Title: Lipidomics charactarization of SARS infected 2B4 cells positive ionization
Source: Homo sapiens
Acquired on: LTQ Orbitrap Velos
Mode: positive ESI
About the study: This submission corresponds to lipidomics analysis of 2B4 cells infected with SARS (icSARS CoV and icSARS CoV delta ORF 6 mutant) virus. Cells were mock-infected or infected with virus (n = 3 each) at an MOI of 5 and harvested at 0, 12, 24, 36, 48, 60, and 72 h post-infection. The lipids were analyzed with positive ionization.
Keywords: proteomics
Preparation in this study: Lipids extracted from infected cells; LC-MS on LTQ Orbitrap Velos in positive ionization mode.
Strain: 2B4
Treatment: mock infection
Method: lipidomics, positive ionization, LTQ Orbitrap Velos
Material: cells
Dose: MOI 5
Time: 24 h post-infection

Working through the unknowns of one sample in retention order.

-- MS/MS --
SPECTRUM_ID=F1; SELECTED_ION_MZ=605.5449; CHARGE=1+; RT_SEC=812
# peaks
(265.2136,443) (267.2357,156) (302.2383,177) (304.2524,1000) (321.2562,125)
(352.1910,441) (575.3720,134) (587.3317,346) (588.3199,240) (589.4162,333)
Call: Composition C39H73O4+; not identified further. A better scan would help confirm this. Much of the strong signal is not assigned to this ion.

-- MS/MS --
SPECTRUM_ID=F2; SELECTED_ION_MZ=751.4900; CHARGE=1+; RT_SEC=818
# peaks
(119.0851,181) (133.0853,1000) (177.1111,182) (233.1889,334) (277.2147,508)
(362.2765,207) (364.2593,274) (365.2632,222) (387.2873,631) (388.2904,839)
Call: Low-mass fragments fit 133.0853 C6H13O3+, 119.0851 C9H11+. Commonly read as 133.0853 (polyethylene glycol unit), though other structures fit. Formula: undetermined. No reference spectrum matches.

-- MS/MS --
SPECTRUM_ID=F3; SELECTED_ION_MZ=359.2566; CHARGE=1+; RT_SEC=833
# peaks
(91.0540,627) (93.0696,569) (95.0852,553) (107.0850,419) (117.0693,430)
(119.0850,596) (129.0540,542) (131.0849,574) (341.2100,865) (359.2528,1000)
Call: Low-mass fragments fit 131.0849 C10H11+, 129.0540 C6H9O3+, 119.0850 C9H11+, 117.0693 C9H9+, 107.0850 C8H11+, 95.0852 C7H11+, 93.0696 C7H9+, 91.0540 C7H7+. Commonly read as 91.0540 (benzyl or tropylium), though other structures fit. Formula: undetermined. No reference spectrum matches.

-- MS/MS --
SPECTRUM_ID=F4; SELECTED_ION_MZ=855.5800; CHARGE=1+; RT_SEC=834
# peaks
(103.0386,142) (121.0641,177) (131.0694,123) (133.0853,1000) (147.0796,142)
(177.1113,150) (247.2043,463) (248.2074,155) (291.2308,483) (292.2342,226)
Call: Low-mass fragments fit 133.0853 C6H13O3+, 121.0641 C8H9O+, 103.0386 C4H7O3+. Commonly read as 133.0853 (polyethylene glycol unit), though other structures fit. Formula: undetermined. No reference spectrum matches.

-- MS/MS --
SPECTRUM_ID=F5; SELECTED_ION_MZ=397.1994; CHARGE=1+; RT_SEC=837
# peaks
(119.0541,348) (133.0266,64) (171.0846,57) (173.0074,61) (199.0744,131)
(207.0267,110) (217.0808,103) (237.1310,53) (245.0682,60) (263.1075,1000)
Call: Composition C24H29O5+; not identified further. A better scan would help confirm this.

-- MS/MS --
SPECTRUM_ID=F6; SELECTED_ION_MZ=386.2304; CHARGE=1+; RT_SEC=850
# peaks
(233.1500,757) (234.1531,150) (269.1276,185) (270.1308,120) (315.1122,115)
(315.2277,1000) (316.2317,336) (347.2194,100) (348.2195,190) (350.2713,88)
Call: Ion formula probably C23H32NO4+. A better scan would help confirm this. Much of the strong signal is not assigned to this ion.

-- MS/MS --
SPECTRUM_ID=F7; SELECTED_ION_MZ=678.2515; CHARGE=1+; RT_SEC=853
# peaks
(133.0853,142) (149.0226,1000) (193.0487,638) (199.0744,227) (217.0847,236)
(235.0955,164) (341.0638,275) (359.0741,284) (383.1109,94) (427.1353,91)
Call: Ion formula probably C36H40NO12+.
Candidates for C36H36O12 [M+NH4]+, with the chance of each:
CC1(C)COC(=O)c2ccc(cc2)C(=O)OCCOC(=O)c2ccc(cc2)C(=O)OCC(C)(C)COC(=O)c2ccc(cc2)C(=O)OC1 (in silico) 0.06
CC1(C)COC(=O)c2cccc(c2)C(=O)OCCOC(=O)c2cccc(c2)C(=O)OCC(C)(C)COC(=O)c2cccc(c2)C(=O)OC1 (in silico) 0.05
none of these 0.89
Fragment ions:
m/z 133.0853 C6H13O3+
m/z 149.0226 C8H5O3+
m/z 193.0487 C10H9O4+
m/z 199.0744 C13H11O2+
m/z 217.0847 C13H13O3+
m/z 235.0955 C13H15O4+
m/z 341.0638 C18H13O7+
m/z 359.0741 C18H15O8+
m/z 383.1109 C21H19O7+
m/z 427.1353 C23H23O8+

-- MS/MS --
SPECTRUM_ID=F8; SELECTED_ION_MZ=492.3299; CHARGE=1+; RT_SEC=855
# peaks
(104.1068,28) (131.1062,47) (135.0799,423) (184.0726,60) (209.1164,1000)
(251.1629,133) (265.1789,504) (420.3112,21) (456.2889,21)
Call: [M+NH4]+ of C28H42O6; a weak lead is CCC(C)OCC(O)COc1ccc(C(C)(C)c2ccc(OCC(O)COC(C)C)cc2)cc1 or something close to it. Class: Benzene and substituted derivatives.
Candidates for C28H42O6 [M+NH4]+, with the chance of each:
CC(C)OCC(O)COc1ccc(C(C)(C)c2ccc(OCC(O)COC(C)(C)C)cc2)cc1 0.20
CCC(C)OCC(O)COc1ccc(C(C)(C)c2ccc(OCC(O)COC(C)C)cc2)cc1 0.14
none of these 0.66
Fragment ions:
m/z 131.1062 C7H15O2+
m/z 135.0799 C9H11O+
m/z 209.1164 C12H17O3+
m/z 251.1629 C15H23O3+
m/z 265.1789 C16H25O3+

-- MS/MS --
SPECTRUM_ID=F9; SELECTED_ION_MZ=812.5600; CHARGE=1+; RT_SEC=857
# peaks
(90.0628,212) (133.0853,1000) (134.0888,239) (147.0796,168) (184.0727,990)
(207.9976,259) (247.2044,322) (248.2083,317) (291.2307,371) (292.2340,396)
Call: Low-mass fragments fit 133.0853 C6H13O3+. Commonly read as 133.0853 (polyethylene glycol unit), though other structures fit. Formula: undetermined. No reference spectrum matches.

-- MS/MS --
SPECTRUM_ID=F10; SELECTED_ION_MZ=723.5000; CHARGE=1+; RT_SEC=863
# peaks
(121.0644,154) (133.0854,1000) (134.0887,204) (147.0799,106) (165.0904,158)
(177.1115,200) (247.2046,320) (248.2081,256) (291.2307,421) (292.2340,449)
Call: Low-mass fragments fit 133.0854 C6H13O3+, 121.0644 C8H9O+. Commonly read as 133.0854 (polyethylene glycol unit), though other structures fit. Formula: undetermined. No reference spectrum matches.

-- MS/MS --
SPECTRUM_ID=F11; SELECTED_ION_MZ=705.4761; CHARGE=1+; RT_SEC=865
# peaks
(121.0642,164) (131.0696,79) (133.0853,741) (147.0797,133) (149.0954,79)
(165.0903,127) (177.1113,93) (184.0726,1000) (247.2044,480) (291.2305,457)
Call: Low-mass fragments fit 149.0954 C10H13O+, 133.0853 C6H13O3+, 131.0696 C6H11O3+, 121.0642 C8H9O+. Commonly read as 133.0853 (polyethylene glycol unit), though other structures fit. Formula: undetermined. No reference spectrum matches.

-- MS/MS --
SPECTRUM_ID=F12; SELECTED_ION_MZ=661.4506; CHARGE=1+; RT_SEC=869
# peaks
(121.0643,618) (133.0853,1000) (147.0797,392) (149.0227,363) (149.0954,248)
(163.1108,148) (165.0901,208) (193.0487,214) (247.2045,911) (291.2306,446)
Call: [M+H]+ of C35H64O11; a weak lead is CCCCCCCCCc1ccc(OCCOCCOCCOCCOCCOCCOCCOCCOCCOCCO)cc1 or something close to it.
Candidates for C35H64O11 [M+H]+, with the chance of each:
CCCCCCCCCc1ccc(OCCOCCOCCOCCOCCOCCOCCOCCOCCOCCO)cc1 0.41
CCCCCCCCCc1ccccc1OCCOCCOCCOCCOCCOCCOCCOCCOCCOCCO 0.04
none of these 0.55
Fragment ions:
m/z 121.0643 C8H9O+
m/z 133.0853 C6H13O3+
m/z 147.0797 C10H11O+
m/z 149.0227 C8H5O3+
m/z 149.0954 C10H13O+
m/z 163.1108 C11H15O+
m/z 165.0901 C10H13O2+
m/z 193.0487 C10H9O4+
m/z 247.2045 C17H27O+
m/z 291.2306 C19H31O2+

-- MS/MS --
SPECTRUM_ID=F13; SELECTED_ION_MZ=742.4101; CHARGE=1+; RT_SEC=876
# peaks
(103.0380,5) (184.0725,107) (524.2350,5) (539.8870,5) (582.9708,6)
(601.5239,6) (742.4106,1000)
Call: Low-mass fragments fit 103.0380 C4H7O3+. Formula candidates: C39H61NNaO11+ (score 0.13, explains 68%); C36H65KNO12+ (score 0.09, explains 68%). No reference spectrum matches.

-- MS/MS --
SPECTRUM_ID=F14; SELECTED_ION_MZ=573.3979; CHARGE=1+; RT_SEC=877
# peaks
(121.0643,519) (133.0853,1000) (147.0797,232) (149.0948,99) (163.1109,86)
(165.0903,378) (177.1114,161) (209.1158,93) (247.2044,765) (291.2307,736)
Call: [M+H]+ of C31H56O9; best candidate, uncertain: CCCCCCCCCc1ccc(OCCOCCOCCOCCOCCOCCOCCOCCO)cc1. Class: Phenol ethers.
Candidates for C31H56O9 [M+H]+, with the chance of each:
CCCCCCCCCc1ccc(OCCOCCOCCOCCOCCOCCOCCOCCO)cc1 0.54
CCCCCCC(C)(C)c1ccc(OCCOCCOCCOCCOCCOCCOCCOCCO)cc1 0.03
CCC(C)CCC(CC)c1ccc(OCCOCCOCCOCCOCCOCCOCCOCCO)cc1 0.03
none of these 0.40
Fragment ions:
m/z 121.0643 C8H9O+
m/z 147.0797 C10H11O+
m/z 149.0948 C10H13O+
m/z 163.1109 C11H15O+
m/z 165.0903 C10H13O2+
m/z 209.1158 C12H17O3+
m/z 247.2044 C17H27O+
m/z 291.2307 C19H31O2+

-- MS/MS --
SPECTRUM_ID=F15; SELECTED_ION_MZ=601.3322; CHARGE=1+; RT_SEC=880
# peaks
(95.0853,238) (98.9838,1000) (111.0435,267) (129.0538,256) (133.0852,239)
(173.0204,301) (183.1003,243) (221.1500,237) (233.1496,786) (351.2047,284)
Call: Tentatively the lipid LPI 18:0 (C27H53O12P, [M+H]+).
Fragment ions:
m/z 95.0853 C7H11+
m/z 98.9838 H4O4P+
m/z 111.0435 C6H7O2+
m/z 129.0538 C6H9O3+
m/z 133.0852 C6H13O3+
m/z 173.0204 C3H10O6P+
m/z 183.1003 C10H15O3+

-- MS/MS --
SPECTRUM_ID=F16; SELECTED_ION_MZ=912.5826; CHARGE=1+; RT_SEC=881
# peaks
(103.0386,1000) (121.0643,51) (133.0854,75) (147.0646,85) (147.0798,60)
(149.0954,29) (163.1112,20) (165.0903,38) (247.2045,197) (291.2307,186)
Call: Likely formula C45H82O17 ([M+NH4]+, ion C45H86NO17+).
Candidates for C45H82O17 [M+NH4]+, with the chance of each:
CCCCCCCCCc1ccc(OCCOCCOCCOCCOCCOCCOCCOCCOCCOCCOCCOCCOCCOCCOCC(=O)O)cc1 (in silico) 0.19
CCC(C)CCC(CC)c1ccc(OCCOCCOCCOCCOCCOCCOCCOCCOCCOCCOCCOCCOCCOCCOCC(=O)O)cc1 0.05
none of these 0.76
Fragment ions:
m/z 103.0386 C4H7O3+
m/z 121.0643 C8H9O+
m/z 133.0854 C6H13O3+
m/z 147.0646 C6H11O4+
m/z 147.0798 C10H11O+
m/z 247.2045 C17H27O+
m/z 291.2307 C19H31O2+

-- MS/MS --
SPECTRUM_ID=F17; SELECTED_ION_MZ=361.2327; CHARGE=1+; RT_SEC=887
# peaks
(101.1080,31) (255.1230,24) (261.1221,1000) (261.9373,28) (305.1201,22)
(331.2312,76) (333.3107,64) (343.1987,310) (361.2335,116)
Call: Ion formula probably C20H34NaO4+. Another ion of the same compound would help confirm this. Much of the strong signal is not assigned to this ion.

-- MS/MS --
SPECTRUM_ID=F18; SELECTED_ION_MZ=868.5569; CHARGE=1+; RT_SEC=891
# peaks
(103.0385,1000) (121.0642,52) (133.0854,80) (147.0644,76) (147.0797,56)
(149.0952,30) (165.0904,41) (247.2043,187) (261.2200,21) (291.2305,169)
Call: [M+NH4]+ of C43H78O16, probably CCCCCCCCCc1ccc(OCCOCCOCCOCCOCCOCCOCCOCCOCCOCCOCCOCCOCCOCC(=O)O)cc1.
Candidates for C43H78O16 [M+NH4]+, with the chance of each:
CCCCCCCCCc1ccc(OCCOCCOCCOCCOCCOCCOCCOCCOCCOCCOCCOCCOCCOCC(=O)O)cc1 0.75
CCC(C)CCC(CC)c1ccc(OCCOCCOCCOCCOCCOCCOCCOCCOCCOCCOCCOCCOCCOCC(=O)O)cc1 0.05
none of these 0.20
Fragment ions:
m/z 103.0385 C4H7O3+
m/z 121.0642 C8H9O+
m/z 133.0854 C6H13O3+
m/z 147.0644 C6H11O4+
m/z 147.0797 C10H11O+
m/z 165.0904 C10H13O2+
m/z 247.2043 C17H27O+
m/z 291.2305 C19H31O2+

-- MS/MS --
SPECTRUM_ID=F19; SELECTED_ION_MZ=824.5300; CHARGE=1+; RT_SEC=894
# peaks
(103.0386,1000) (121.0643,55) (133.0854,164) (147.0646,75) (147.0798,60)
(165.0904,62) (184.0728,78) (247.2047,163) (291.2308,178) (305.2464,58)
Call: [M+NH4]+ of C41H74O15; best candidate, uncertain: CCCCCCCCCc1ccc(OCCOCCOCCOCCOCCOCCOCCOCCOCCOCCOCCOCCOCC(=O)O)cc1.
Candidates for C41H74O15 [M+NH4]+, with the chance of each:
CCCCCCCCCc1ccc(OCCOCCOCCOCCOCCOCCOCCOCCOCCOCCOCCOCCOCC(=O)O)cc1 0.67
CCC(C)CCC(CC)c1ccc(OCCOCCOCCOCCOCCOCCOCCOCCOCCOCCOCCOCCOCC(=O)O)cc1 0.07
none of these 0.26
Fragment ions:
m/z 103.0386 C4H7O3+
m/z 121.0643 C8H9O+
m/z 133.0854 C6H13O3+
m/z 147.0646 C6H11O4+
m/z 147.0798 C10H11O+
m/z 165.0904 C10H13O2+
m/z 247.2047 C17H27O+
m/z 291.2308 C19H31O2+
m/z 305.2464 C20H33O2+

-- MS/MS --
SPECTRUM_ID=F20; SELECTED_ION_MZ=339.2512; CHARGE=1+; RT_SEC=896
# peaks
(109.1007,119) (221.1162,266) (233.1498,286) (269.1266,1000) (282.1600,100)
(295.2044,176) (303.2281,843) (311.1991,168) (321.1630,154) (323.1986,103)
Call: Low-mass fragments fit 109.1007 C8H13+. Formula: undetermined. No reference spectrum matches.

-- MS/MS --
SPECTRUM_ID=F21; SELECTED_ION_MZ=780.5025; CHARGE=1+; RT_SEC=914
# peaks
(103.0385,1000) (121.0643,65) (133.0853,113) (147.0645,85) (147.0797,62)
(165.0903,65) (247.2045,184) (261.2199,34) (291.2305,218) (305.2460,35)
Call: Low-mass fragments fit 133.0853 C6H13O3+, 121.0643 C8H9O+, 103.0385 C4H7O3+. Formula: undetermined. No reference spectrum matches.

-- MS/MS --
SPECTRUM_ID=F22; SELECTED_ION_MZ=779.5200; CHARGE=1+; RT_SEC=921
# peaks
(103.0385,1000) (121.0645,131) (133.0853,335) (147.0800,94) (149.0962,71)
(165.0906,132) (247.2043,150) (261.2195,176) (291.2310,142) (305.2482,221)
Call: Low-mass fragments fit 149.0962 C10H13O+, 133.0853 C6H13O3+, 121.0645 C8H9O+, 103.0385 C4H7O3+. Commonly read as 133.0853 (polyethylene glycol unit), though other structures fit. Formula: undetermined. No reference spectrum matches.

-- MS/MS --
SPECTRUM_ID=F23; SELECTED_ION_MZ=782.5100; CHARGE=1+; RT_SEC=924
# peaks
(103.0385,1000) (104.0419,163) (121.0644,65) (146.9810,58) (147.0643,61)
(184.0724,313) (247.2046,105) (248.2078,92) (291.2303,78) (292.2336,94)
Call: Low-mass fragments fit 121.0644 C8H9O+, 103.0385 C4H7O3+. Formula: undetermined. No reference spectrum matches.

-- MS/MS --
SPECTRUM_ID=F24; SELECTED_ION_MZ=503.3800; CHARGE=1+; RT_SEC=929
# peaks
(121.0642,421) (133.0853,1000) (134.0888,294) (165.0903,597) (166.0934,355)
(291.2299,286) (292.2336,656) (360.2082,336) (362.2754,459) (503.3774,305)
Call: Ion formula probably C30H51N2O4+. A better scan would help confirm this.
Fragment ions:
m/z 121.0642 C8H9O+
m/z 165.0903 C10H13O2+
m/z 291.2299 C19H31O2+
m/z 503.3774 C30H51N2O4+ (precursor)

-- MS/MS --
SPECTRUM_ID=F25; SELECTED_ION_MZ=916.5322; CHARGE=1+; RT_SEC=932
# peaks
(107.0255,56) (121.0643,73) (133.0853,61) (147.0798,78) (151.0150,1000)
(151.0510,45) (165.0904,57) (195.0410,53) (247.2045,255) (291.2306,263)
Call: Low-mass fragments fit 133.0853 C6H13O3+, 121.0643 C8H9O+. Formula: undetermined. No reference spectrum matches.

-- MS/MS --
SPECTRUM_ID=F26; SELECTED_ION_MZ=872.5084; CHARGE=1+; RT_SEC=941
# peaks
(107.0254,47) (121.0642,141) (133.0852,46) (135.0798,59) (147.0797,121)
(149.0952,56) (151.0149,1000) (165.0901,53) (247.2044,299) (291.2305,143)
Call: Ion formula probably C48H74NO13+. A better scan would help confirm this. Much of the strong signal is not assigned to this ion.

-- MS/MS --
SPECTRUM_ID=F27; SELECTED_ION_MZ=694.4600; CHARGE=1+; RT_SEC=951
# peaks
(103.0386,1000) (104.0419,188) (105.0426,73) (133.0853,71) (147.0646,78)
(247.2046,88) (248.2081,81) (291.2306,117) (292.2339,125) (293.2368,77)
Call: Low-mass fragments fit 133.0853 C6H13O3+, 103.0386 C4H7O3+. Formula candidates: C37H64N3O9+ (score 0.14, explains 74%). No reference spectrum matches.

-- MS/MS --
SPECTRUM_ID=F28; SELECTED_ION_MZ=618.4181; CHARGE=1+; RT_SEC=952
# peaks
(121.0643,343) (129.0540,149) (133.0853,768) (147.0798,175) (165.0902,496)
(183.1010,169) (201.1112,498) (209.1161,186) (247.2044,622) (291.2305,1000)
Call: [M+NH4]+ of C32H56O10; best candidate, uncertain: CCCCCCCCCc1ccc(OCCOCCOCCOCCOCCOCCOCCOCCC(=O)O)cc1.
Candidates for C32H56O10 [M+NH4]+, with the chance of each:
CCCCCCCCCc1ccc(OCCOCCOCCOCCOCCOCCOCCOCCC(=O)O)cc1 0.61
none of these 0.39
Fragment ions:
m/z 121.0643 C8H9O+
m/z 129.0540 C6H9O3+
m/z 133.0853 C6H13O3+
m/z 147.0798 C10H11O+
m/z 165.0902 C10H13O2+
m/z 183.1010 C10H15O3+
m/z 201.1112 C10H17O4+
m/z 209.1161 C12H17O3+
m/z 247.2044 C17H27O+
m/z 291.2305 C19H31O2+

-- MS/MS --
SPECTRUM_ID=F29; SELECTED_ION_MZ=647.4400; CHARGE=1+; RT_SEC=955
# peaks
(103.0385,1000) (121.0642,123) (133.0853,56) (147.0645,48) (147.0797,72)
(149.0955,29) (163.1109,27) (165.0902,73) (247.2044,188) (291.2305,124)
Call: Formula candidates: C38H64O6P+ (score 0.63, explains 100%). The first would be C38H63O6P as [M+H]+. Under C38H64O6P+: fragments: 291.2305 C19H31O2+, 247.2044 C17H27O+, 165.0902 C10H13O2+, 147.0797 C10H11O+, 121.0642 C8H9O+, 103.0385 C4H7O3+. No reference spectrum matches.

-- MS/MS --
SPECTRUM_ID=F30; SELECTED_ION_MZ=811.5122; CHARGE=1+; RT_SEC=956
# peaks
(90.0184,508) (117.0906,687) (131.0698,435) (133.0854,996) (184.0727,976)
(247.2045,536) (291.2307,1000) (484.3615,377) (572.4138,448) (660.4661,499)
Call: Low-mass fragments fit 133.0854 C6H13O3+, 131.0698 C6H11O3+, 117.0906 C6H13O2+. Commonly read as 133.0854 (polyethylene glycol unit), though other structures fit. Formula: undetermined. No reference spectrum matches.

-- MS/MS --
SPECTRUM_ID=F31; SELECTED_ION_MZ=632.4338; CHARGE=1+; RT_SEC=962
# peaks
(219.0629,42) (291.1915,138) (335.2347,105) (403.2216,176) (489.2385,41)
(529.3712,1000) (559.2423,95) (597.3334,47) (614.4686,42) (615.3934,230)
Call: Likely formula C33H58O10 ([M+NH4]+, ion C33H62NO10+). A better scan would help confirm this.
Candidates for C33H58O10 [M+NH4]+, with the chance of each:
CCCCCCCCCc1ccc(OCCOCCOCCOCCOCCOCCOCCOCCC(=O)OC)cc1 0.34
CCCCCCCCCc1ccc(OCCOCCOCCOCCOCCOCCOCCOCCOCC=O)cc1 0.05
CCCCCCCCCc1ccc(OCCOCCOCCOCCOCCOCCOCCOCCOC(C)=O)cc1 0.03
none of these 0.58
Fragment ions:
m/z 335.2347 C24H31O+
m/z 529.3712 C29H53O8+

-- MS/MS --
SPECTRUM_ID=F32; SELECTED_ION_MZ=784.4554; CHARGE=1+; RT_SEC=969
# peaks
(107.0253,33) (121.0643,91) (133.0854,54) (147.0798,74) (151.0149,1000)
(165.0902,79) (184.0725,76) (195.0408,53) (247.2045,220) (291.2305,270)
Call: Low-mass fragments fit 133.0854 C6H13O3+, 121.0643 C8H9O+. Formula: undetermined. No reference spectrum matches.

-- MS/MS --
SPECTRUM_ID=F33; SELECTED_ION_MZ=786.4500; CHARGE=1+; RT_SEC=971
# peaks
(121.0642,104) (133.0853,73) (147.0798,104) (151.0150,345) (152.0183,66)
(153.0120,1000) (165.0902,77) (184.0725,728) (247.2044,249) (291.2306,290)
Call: Low-mass fragments fit 133.0853 C6H13O3+, 121.0642 C8H9O+. Formula: undetermined. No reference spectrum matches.

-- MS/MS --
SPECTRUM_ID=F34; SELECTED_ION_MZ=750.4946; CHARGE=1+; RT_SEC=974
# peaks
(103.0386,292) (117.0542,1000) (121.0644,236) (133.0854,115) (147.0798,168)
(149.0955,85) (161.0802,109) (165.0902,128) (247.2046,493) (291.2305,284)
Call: [M+NH4]+ of C38H68O13, probably CCCCCCCCCc1ccc(OCCOCCOCCOCCOCCOCCOCCOCCOCCOCCOCC(=O)OC)cc1.
Candidates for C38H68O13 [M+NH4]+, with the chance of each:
CCCCCCCCCc1ccc(OCCOCCOCCOCCOCCOCCOCCOCCOCCOCCOCC(=O)OC)cc1 0.72
CCCCCCCCCc1ccc(OCCOCCOCCOCCOCCOCCOCCOCCOCCOCCOCCC(=O)O)cc1 0.05
none of these 0.23
Fragment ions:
m/z 103.0386 C4H7O3+
m/z 117.0542 C5H9O3+
m/z 121.0644 C8H9O+
m/z 133.0854 C6H13O3+
m/z 147.0798 C10H11O+
m/z 149.0955 C10H13O+
m/z 161.0802 C7H13O4+
m/z 165.0902 C10H13O2+
m/z 247.2046 C17H27O+
m/z 291.2305 C19H31O2+
